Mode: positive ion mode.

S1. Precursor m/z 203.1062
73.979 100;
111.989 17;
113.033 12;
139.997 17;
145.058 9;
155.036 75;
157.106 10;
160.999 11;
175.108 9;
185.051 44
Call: Best ion formula, uncertain: C13H15O2+. A better scan would help confirm this. Some main peaks are unassigned, so the spectrum may be mixed. RT = 6.5 min

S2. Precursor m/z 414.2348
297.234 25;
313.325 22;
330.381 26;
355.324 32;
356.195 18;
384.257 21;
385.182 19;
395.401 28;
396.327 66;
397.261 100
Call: Ion formula C21H33N3NaO4+; adduct and structure open. This ion alone may not settle the call. RT = 6.6 min

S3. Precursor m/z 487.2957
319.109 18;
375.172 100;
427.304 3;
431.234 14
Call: [M+H]+ of C29H43O4P; best candidate, uncertain: CC(C)(C)c1cc2c(c(C(C)(C)C)c1)OP(=O)(O)Oc1c(cc(C(C)(C)C)cc1C(C)(C)C)C2. Likely class: Organic phosphoric acids and derivatives. (p = 0.53). RT = 6.7 min.
Peaks: 319.109 = C17H20O4P+ (C12H24 lost); 375.172 = C21H28O4P+ (C8H16 lost); 431.234 = C25H36O4P+ (C4H8 lost)
Candidates for C29H43O4P [M+H]+, with the chance of each: CC(C)(C)c1cc2c(c(C(C)(C)C)c1)OP(=O)(O)Oc1c(cc(C(C)(C)C)cc1C(C)(C)C)C2: 0.53; CC(C)(C)c1ccc2c(C(C)(C)C)c1Cc1c(C(C)(C)C)ccc(c1C(C)(C)C)OP(=O)(O)O2: 0.04; COP1(=O)Oc2c(cc(C(C)(C)C)cc2C(C)(C)C)-c2cc(C(C)(C)C)cc(C(C)(C)C)c2O1: 0.04; CC(C)(C)c1cc2c(c(C(C)(C)C)c1)Cc1c(cc(C(C)(C)C)cc1C(C)(C)C)OP(=O)(O)O2: 0.04; something else: 0.35

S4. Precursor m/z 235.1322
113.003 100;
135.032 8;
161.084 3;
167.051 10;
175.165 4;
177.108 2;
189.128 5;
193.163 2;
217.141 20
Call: Ion formula C14H19O3+; adduct and structure open. A better scan would help confirm this. Some main peaks are unassigned, so the spectrum may be mixed. RT = 6.8 min

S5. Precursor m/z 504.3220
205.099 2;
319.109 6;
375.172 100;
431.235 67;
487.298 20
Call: Best ion formula, uncertain: C29H47NO4P+. (p = 0.59). RT = 6.8 min.
Peaks: 319.109 = C17H20O4P+ (C12H27N lost); 375.172 = C21H28O4P+ (C8H19N lost); 431.235 = C25H36O4P+ (C4H11N lost); 487.298 = C29H44O4P+ (NH3 lost)
Candidates for C29H43O4P [M+NH4]+, with the chance of each: CC(C)(C)c1cc2c(c(C(C)(C)C)c1)OP(=O)(O)Oc1c(cc(C(C)(C)C)cc1C(C)(C)C)C2: 0.47; something else: 0.53

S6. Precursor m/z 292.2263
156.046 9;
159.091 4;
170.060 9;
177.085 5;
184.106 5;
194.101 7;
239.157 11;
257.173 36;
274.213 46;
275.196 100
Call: Ion formula C18H30NO2+; adduct and structure open. RT = 6.9 min

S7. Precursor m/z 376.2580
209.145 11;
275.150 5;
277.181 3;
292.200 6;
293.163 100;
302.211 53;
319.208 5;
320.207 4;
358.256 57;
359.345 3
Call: Ion formula C21H34N3O3+; adduct and structure open. A better scan would help confirm this. RT = 7.0 min

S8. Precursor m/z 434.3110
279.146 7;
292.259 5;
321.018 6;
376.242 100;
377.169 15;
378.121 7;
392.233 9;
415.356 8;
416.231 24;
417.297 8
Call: Best ion formula, uncertain: C23H40N5O3+. A better scan would help confirm this. Some main peaks are unassigned, so the spectrum may be mixed. RT = 7.0 min

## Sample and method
Species: Homo sapiens
Mass spectrometer: LTQ Orbitrap Velos
Preparation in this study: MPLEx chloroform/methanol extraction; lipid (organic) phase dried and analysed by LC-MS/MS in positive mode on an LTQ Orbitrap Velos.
Method: lipidomics, positive mode
Treatment: MERS-CoV expressing RFP infection
Time: 18 hours
Material: Calu-3 2B4 cells
Study: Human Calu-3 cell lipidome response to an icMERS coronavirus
